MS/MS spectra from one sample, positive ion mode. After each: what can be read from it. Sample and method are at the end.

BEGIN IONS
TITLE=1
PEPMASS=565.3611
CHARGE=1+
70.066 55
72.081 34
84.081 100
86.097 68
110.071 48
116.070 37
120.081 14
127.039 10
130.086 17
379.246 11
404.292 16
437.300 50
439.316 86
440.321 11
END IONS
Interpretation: Low-mass fragments fit 116.070 C5H10NO2+, 86.097 C5H12N+, 84.081 C5H10N+, 72.081 C4H10N+, 70.066 C4H8N+. No formula scored well. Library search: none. RT 3.2 min.

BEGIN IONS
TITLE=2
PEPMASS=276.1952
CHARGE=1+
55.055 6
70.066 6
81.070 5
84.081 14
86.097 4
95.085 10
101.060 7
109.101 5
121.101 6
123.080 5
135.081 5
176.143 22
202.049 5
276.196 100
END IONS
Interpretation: Ion formula probably C17H26NO2+. RT 2.7 min.
Assigned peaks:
  55.055: C4H7+
  70.066: C4H8N+
  81.070: C6H9+ (C11H17NO2 lost)
  84.081: C5H10N+ (C12H16O2 lost)
  86.097: C5H12N+ (C12H14O2 lost)
  95.085: C7H11+ (C10H15NO2 lost)
  101.060: C5H9O2+ (C12H17N lost)
  109.101: C8H13+ (C9H13NO2 lost)
  121.101: C9H13+ (C8H13NO2 lost)
  123.080: C8H11O+ (C9H15NO lost)
  135.081: C9H11O+ (C8H15NO lost)
  176.143: C12H18N+ (C5H8O2 lost)
  276.196: C17H26NO2+ precursor

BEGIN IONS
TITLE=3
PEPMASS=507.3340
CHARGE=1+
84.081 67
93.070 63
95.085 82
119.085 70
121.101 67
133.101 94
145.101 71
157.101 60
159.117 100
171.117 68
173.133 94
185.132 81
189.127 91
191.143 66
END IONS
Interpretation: Low-mass fragments fit 173.133 C13H17+, 171.117 C13H15+, 159.117 C12H15+, 157.101 C12H13+, 145.101 C11H13+, 133.101 C10H13+, 121.101 C9H13+, 119.085 C9H11+, 95.085 C7H11+, 93.070 C7H9+, 84.081 C5H10N+. No formula scored well. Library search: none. RT 3.3 min.

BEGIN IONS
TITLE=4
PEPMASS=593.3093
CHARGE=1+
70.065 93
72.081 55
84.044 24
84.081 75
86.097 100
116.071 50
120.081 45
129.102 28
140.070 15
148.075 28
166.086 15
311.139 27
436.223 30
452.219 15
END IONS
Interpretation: Low-mass fragments fit 116.071 C5H10NO2+, 86.097 C5H12N+, 84.081 C5H10N+, 84.044 C4H6NO+, 72.081 C4H10N+, 70.065 C4H8N+. No formula scored well. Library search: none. RT 3.1 min.

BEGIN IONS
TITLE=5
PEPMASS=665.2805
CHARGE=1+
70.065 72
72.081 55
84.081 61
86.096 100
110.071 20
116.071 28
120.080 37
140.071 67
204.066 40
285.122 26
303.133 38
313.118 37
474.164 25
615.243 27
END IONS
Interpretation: Ion formula probably C34H41N4O10+. This scan alone may not settle the call. RT 2.9 min.
Assigned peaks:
  70.065: C4H8N+
  72.081: C4H10N+
  84.081: C5H10N+
  86.096: C5H12N+
  110.071: C5H8N3+
  116.071: C5H10NO2+
  140.071: C7H10NO2+
  204.066: C11H10NO3+
  285.122: C16H17N2O3+
  303.133: C16H19N2O4+
  313.118: C17H17N2O4+
  474.164: C26H24N3O6+ (C8H17NO4 lost)
  615.243: C33H35N4O8+ (CH6O2 lost)

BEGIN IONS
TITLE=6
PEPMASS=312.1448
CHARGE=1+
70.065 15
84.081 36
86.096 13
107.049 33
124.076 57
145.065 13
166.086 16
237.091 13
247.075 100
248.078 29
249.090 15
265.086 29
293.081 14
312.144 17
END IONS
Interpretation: Reads as metal adduct ion. RT 2.7 min.

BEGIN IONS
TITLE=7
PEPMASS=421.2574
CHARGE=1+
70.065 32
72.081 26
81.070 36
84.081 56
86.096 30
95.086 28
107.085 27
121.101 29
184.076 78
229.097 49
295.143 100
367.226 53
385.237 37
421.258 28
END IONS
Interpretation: Neutral losses: 2 H2O to 385.237, 3 H2O to 367.226. Low-mass fragments fit 121.101 C9H13+, 107.085 C8H11+, 95.086 C7H11+, 86.096 C5H12N+, 84.081 C5H10N+, 81.070 C6H9+, 72.081 C4H10N+, 70.065 C4H8N+. Ranked ion formulas (unconfirmed): C25H33N4O2+ (96% of fragment height). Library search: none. RT 3.2 min.

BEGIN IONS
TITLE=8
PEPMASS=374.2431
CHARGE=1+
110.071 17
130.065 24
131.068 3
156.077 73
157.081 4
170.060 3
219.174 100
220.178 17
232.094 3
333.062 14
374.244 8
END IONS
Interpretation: C21H32N3O3+; most likely C21H31N3O3 as [M+H]+. No structure assigned. RT 3.2 min.
Candidates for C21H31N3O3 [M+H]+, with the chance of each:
  0.12 CC(C)(C)c1cc(CNC(Cc2cnc[nH]2)C(=O)O)cc(C(C)(C)C)c1O (in silico)
  0.03 CC(C)=CCCC(C)=CCCC(C)=CC(=O)NC(Cc1cnc[nH]1)C(=O)O (in silico)
  0.85 other
Assigned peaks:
  110.071: C5H8N3+
  130.065: C9H8N+
  156.077: C6H10N3O2+
  219.174: C15H23O+ (C6H9N3O2 lost)
  374.244: C21H32N3O3+ precursor

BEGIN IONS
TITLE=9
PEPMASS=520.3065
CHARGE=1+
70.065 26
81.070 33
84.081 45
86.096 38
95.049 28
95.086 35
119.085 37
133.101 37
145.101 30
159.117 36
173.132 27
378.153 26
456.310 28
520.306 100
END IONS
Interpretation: Ion formula probably C27H47NNaO5S+. Another ion of the same compound would help confirm this. RT 3.3 min.
Assigned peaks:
  70.065: C4H8N+
  81.070: C6H9+
  84.081: C5H10N+
  86.096: C5H12N+
  95.049: C6H7O+
  95.086: C7H11+
  119.085: C9H11+
  133.101: C10H13+
  145.101: C11H13+
  159.117: C12H15+
  173.132: C13H17+
  520.306: C27H47NNaO5S+ precursor

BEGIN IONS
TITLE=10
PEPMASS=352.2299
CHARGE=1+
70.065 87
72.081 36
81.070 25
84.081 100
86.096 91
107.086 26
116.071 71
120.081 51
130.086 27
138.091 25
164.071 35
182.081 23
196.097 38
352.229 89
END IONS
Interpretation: Low-mass fragments fit 116.071 C5H10NO2+, 107.086 C8H11+, 86.096 C5H12N+, 84.081 C5H10N+, 81.070 C6H9+, 72.081 C4H10N+, 70.065 C4H8N+. Ranked ion formulas (unconfirmed): C20H34NO2S+ (83% of fragment height); C16H34NO7+ (87% of fragment height). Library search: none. RT 2.6 min.

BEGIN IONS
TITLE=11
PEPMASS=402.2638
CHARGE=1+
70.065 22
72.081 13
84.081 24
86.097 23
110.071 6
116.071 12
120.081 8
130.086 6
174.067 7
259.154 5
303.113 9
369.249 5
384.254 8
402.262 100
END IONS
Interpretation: Neutral losses: H2O to 384.254. Low-mass fragments fit 116.071 C5H10NO2+, 86.097 C5H12N+, 84.081 C5H10N+, 72.081 C4H10N+, 70.065 C4H8N+. No formula scored well. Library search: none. RT 2.7 min.

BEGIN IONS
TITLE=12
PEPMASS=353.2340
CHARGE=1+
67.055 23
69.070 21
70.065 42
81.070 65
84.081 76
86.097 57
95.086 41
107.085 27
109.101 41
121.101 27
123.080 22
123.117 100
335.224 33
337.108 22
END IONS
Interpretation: Neutral losses: H2O to 335.224. Low-mass fragments fit 123.117 C9H15+, 121.101 C9H13+, 109.101 C8H13+, 107.085 C8H11+, 95.086 C7H11+, 86.097 C5H12N+, 84.081 C5H10N+, 81.070 C6H9+, 70.065 C4H8N+, 69.070 C5H9+, 67.055 C5H7+. Ranked ion formulas (unconfirmed): C21H29N4O+ (88% of fragment height); C19H34N2O2P+ (92% of fragment height). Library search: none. RT 3.0 min.

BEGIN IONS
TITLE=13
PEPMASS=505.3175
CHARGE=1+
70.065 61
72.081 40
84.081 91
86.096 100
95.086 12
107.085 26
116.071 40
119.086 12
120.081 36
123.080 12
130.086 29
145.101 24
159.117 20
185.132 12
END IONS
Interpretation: Low-mass fragments fit 159.117 C12H15+, 145.101 C11H13+, 119.086 C9H11+, 116.071 C5H10NO2+, 107.085 C8H11+, 95.086 C7H11+, 86.096 C5H12N+, 84.081 C5H10N+, 72.081 C4H10N+, 70.065 C4H8N+. No formula scored well. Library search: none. RT 3.0 min.

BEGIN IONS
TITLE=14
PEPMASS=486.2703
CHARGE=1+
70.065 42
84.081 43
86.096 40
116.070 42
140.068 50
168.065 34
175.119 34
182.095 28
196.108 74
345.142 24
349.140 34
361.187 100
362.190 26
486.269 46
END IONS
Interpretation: Low-mass fragments fit 116.070 C5H10NO2+, 86.096 C5H12N+, 84.081 C5H10N+, 70.065 C4H8N+. No formula scored well. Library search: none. RT 3.0 min.

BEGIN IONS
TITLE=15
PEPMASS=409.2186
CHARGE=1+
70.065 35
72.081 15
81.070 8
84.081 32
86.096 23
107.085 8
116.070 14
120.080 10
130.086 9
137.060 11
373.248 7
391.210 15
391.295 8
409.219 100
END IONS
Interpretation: Neutral losses: H2O to 391.210. Low-mass fragments fit 116.070 C5H10NO2+, 107.085 C8H11+, 86.096 C5H12N+, 84.081 C5H10N+, 81.070 C6H9+, 72.081 C4H10N+, 70.065 C4H8N+. Ranked ion formulas (unconfirmed): C17H33N2O9+ (82% of fragment height). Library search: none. RT 3.0 min.

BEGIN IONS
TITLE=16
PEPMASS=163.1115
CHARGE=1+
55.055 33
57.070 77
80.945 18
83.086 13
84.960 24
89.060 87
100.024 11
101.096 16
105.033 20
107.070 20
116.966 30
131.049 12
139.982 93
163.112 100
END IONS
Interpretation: Ion formula probably C11H15O+. This spectrum alone may not be enough to confirm it. Much of the strong signal is not assigned to this ion. RT 2.5 min.

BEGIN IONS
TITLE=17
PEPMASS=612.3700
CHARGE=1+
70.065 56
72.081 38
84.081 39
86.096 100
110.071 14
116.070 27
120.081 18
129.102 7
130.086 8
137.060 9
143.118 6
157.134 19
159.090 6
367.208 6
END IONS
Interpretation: Low-mass fragments fit 116.070 C5H10NO2+, 86.096 C5H12N+, 84.081 C5H10N+, 72.081 C4H10N+, 70.065 C4H8N+. No formula scored well. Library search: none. RT 3.0 min.

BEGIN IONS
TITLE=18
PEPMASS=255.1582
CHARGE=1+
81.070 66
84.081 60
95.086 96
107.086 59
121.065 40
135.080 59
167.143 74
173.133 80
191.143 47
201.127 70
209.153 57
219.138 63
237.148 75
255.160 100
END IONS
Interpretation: Neutral losses: H2O to 237.148, 2 H2O to 219.138, CH2O2 to 209.153, 3 H2O to 201.127. Low-mass fragments fit 167.143 C11H19O+, 107.086 C8H11+, 95.086 C7H11+, 84.081 C5H10N+, 81.070 C6H9+. No formula scored well. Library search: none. RT 2.7 min.

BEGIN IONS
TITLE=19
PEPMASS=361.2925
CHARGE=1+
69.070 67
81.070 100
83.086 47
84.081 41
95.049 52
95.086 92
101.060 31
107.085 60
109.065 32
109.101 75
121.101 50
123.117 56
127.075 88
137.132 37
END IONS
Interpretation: Low-mass fragments fit 137.132 C10H17+, 123.117 C9H15+, 121.101 C9H13+, 109.101 C8H13+, 107.085 C8H11+, 95.086 C7H11+, 84.081 C5H10N+, 83.086 C6H11+, 81.070 C6H9+, 69.070 C5H9+. No formula scored well. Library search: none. RT 3.3 min.

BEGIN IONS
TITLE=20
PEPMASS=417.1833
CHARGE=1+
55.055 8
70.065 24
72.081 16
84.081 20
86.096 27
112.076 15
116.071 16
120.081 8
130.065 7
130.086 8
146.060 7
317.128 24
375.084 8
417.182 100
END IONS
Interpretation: Low-mass fragments fit 130.065 C9H8N+, 116.071 C5H10NO2+, 86.096 C5H12N+, 84.081 C5H10N+, 72.081 C4H10N+, 70.065 C4H8N+, 55.055 C4H7+. Ranked ion formulas (unconfirmed): C22H29N2O4S+ (89% of fragment height). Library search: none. RT 2.9 min.

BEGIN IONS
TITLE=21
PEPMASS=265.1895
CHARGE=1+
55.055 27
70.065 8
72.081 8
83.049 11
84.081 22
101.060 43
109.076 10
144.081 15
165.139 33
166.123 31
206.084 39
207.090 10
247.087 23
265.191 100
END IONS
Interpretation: Ion formula probably C15H25N2O2+. RT 2.6 min.
Assigned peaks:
  55.055: C4H7+
  70.065: C4H8N+ (C11H17NO2 lost)
  72.081: C4H10N+ (C11H15NO2 lost)
  83.049: C5H7O+ (C10H18N2O lost)
  84.081: C5H10N+ (C10H15NO2 lost)
  101.060: C5H9O2+ (C10H16N2 lost)
  109.076: C6H9N2+ (C9H16O2 lost)
  144.081: C10H10N+ (C5H15NO2 lost)
  165.139: C10H17N2+ (C5H8O2 lost)
  166.123: C10H16NO+ (C5H9NO lost)
  265.191: C15H25N2O2+ precursor

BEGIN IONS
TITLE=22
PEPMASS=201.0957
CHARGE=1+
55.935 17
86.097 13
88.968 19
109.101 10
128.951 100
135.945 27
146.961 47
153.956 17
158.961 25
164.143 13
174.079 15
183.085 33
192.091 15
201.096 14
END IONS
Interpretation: Neutral losses: H2O to 183.085. Low-mass fragments fit 109.101 C8H13+. No formula scored well. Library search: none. RT 2.6 min.

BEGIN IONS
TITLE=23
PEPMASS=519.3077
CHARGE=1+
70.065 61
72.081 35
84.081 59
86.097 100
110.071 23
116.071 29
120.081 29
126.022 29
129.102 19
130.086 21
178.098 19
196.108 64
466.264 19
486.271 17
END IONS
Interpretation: C25H47N2O7S+; most likely C25H43NO7S as [M+NH4]+. No structure assigned. Class: Steroids and steroid derivatives. This scan alone may not settle the call. RT 2.9 min.
Candidates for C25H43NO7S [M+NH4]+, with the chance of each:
  0.13 CC(CC(=O)NCCS(=O)(=O)O)C1CCC2C3C(O)CC4CC(O)CCC4(C)C3CC(O)C12C
  0.10 CC(CC(=O)NCCS(=O)(=O)O)C1CCC2C3C(O)C(O)C4CC(O)CCC4(C)C3CCC12C (in silico)
  0.03 CC12CCC(O)CC1CC(O)C1C2CC(O)C2(C)C(CCCC(=O)NCCS(=O)(=O)O)CCC12
  0.74 other
Assigned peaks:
  70.065: C4H8N+
  72.081: C4H10N+
  84.081: C5H10N+
  86.097: C5H12N+
  116.071: C5H10NO2+
  126.022: C2H8NO3S+
  129.102: C6H13N2O+
  178.098: C11H14O2+•
  466.264: C25H40NO5S+ (2 H2O + NH3 lost)

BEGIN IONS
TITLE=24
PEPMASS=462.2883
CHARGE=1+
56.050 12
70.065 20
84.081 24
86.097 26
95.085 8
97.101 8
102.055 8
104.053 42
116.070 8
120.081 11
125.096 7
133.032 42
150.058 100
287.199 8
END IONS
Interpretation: Ion formula probably C23H44NO6S+. This scan alone may not settle the call. RT 3.0 min.
Assigned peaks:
  56.050: C3H6N+
  70.065: C4H8N+
  84.081: C5H10N+
  86.097: C5H12N+
  95.085: C7H11+
  97.101: C7H13+
  102.055: C4H8NO2+
  104.053: C4H10NS+
  116.070: C5H10NO2+
  125.096: C8H13O+
  133.032: C5H9O2S+
  150.058: C5H12NO2S+

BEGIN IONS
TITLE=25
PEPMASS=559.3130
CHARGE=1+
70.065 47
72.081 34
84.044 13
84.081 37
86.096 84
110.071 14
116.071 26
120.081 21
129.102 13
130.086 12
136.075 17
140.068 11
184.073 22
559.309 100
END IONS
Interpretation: Low-mass fragments fit 116.071 C5H10NO2+, 86.096 C5H12N+, 84.081 C5H10N+, 84.044 C4H6NO+, 72.081 C4H10N+, 70.065 C4H8N+. No formula scored well. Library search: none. RT 2.9 min.

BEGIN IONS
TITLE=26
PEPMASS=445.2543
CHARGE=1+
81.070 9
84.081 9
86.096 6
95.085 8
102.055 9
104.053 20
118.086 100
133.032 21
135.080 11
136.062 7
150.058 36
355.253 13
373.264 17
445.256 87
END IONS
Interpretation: Ion formula probably C24H38NaO6+. Another ion of the same compound would help confirm this. Much of the strong signal is not assigned to this ion. RT 3.4 min.

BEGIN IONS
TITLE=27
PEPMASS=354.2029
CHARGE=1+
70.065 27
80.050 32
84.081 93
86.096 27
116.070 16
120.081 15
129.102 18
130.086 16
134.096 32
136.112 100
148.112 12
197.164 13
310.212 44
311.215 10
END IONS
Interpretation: Neutral losses: CO2 to 310.212. Low-mass fragments fit 148.112 C10H14N+, 136.112 C9H14N+, 134.096 C9H12N+, 116.070 C5H10NO2+, 86.096 C5H12N+, 84.081 C5H10N+, 80.050 C5H6N+, 70.065 C4H8N+. Ranked ion formulas (unconfirmed): C17H28N3O5+ (97% of fragment height). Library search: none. RT 2.7 min.

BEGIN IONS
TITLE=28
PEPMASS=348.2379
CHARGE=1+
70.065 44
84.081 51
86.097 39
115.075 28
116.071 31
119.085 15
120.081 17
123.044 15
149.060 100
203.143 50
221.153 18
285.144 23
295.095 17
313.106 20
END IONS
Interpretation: Ion formula probably C17H34NO6+. This spectrum alone may not be enough to confirm it. RT 2.5 min.
Assigned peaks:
  115.075: C6H11O2+
  119.085: C9H11+
  123.044: C7H7O2+
  149.060: C9H9O2+ (C8H25NO4 lost)
  203.143: C14H19O+ (C3H15NO5 lost)
  221.153: C14H21O2+ (C3H13NO4 lost)

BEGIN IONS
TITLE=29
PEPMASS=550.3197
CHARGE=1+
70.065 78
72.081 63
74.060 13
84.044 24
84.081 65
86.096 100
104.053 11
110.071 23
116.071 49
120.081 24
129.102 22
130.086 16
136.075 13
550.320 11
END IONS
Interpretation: Low-mass fragments fit 116.071 C5H10NO2+, 86.096 C5H12N+, 84.081 C5H10N+, 84.044 C4H6NO+, 74.060 C3H8NO+, 72.081 C4H10N+, 70.065 C4H8N+. No formula scored well. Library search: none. RT 2.6 min.

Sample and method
Sample origin: Mus musculus
Acquired on: Q Exactive
Material: feces
Method: C18 UHPLC, Q Exactive, positive mode
Strain: C57BL/6N
Title: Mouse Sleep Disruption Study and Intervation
